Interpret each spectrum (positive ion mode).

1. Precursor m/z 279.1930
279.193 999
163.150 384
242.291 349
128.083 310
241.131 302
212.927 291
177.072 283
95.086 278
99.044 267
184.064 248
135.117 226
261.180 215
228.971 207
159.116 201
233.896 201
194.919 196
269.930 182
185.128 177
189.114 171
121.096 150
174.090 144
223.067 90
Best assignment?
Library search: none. No formula scored well. Small ions: 163.150 C12H19+, 95.086 C7H11+. Elutes at 5.6 min.

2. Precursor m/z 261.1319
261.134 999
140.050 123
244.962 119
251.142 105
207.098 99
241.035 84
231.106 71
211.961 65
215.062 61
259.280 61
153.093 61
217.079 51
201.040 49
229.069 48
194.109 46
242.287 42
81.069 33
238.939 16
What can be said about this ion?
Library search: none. No formula scored well. Mass differences fit 3 H2O to 207.098, C6H12O6 to 81.069. Elutes at 5.7 min.

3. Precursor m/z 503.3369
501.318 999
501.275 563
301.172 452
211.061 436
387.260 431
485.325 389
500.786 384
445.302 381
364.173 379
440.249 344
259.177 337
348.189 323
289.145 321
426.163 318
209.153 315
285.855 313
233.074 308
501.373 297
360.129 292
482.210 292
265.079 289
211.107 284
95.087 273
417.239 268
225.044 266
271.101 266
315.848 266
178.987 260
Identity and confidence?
Ion formula probably C30H47O6+. Much of the strong signal is not assigned to this ion. Elutes at 5.8 min.

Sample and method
Instrument: maXis
Run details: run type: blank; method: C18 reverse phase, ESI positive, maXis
Dataset: Shiseido skin samples
